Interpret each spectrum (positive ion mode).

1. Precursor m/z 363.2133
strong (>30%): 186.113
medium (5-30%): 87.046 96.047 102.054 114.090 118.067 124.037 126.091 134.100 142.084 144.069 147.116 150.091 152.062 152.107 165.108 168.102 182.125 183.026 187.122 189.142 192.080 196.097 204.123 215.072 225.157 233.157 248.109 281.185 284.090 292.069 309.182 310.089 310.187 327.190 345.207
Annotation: C16H31N2O7+; most likely C16H30N2O7 as [M+H]+. No structure assigned. This scan alone may not settle the call. Estimated probability 0.79. RT 3.0 min.
Fragment ions: 102.054 = C4H8NO2+ | 114.090 = C6H12NO+ | 126.091 = C7H12NO+ | 147.116 = C11H15+ | 150.091 = C9H12NO+ | 152.062 = C12H8+• | 152.107 = C9H14NO+ | 168.102 = C9H14NO2+ loss of C7H17NO5 | 186.113 = C9H16NO3+ loss of C7H15NO4 | 187.122 = C12H15N2+ loss of C4H16O7 | 192.080 = C14H10N+ loss of C2H21NO7 | 196.097 = C10H14NO3+ loss of C6H17NO4 | 204.123 = C9H18NO4+ loss of C7H13NO3 | 281.185 = C15H25N2O3+ loss of CH6O4 | 327.190 = C16H27N2O5+ loss of 2 H2O

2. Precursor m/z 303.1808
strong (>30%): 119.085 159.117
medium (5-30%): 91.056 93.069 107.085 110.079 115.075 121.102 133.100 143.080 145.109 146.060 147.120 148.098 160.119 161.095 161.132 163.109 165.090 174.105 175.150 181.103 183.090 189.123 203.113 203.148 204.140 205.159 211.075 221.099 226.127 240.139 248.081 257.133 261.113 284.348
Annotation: Tentative composition C15H27O6+. This scan alone may not settle the call. Estimated probability 0.78. RT 3.2 min.
Fragment ions: 107.085 = C8H11+ loss of C7H16O6 | 115.075 = C6H11O2+ loss of C9H16O4 | 119.085 = C9H11+ loss of C6H16O6 | 121.102 = C9H13+ loss of C6H14O6 | 133.100 = C10H13+ loss of C5H14O6 | 159.117 = C12H15+ loss of C3H12O6 | 161.095 = C11H13O+ loss of C4H14O5 | 161.132 = C12H17+ loss of C3H10O6 | 165.090 = C10H13O2+ loss of C5H14O4 | 205.159 = C14H21O+ loss of CH6O5

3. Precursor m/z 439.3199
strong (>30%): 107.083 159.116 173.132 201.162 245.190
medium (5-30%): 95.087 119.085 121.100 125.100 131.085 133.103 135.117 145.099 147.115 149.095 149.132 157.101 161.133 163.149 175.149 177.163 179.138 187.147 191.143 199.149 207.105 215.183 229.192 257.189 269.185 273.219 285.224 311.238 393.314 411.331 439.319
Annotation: Tentative composition C29H43O3+. Another ion of the same compound would help confirm this. Estimated probability 0.75. RT 5.1 min.
Fragment ions: 119.085 = C9H11+ | 131.085 = C10H11+ | 135.117 = C10H15+ | 149.095 = C10H13O+ | 149.132 = C11H17+ | 157.101 = C12H13+ | 159.116 = C12H15+ | 161.133 = C12H17+ | 163.149 = C12H19+ | 173.132 = C13H17+ | 175.149 = C13H19+ | 177.163 = C13H21+ | 187.147 = C14H19+ | 191.143 = C13H19O+ | 245.190 = C17H25O+ loss of C12H18O2 | 257.189 = C18H25O+ loss of C11H18O2 | 393.314 = C28H41O+ loss of CH2O2 | 439.319 = precursor

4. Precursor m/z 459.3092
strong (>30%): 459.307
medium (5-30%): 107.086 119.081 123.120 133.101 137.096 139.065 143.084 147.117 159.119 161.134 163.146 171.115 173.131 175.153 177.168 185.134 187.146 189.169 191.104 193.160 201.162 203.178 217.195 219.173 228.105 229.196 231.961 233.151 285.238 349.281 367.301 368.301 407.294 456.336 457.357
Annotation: Tentative composition C28H43O5+. RT 6.1 min.

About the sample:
Sample origin: Mus musculus
Acquired on: impact
Sample: material: caecum tissue; method: C18 RP-UHPLC, Bruker Maxis Impact, positive ESI; extract: methanol-water (1:1); health: healthy
Dataset: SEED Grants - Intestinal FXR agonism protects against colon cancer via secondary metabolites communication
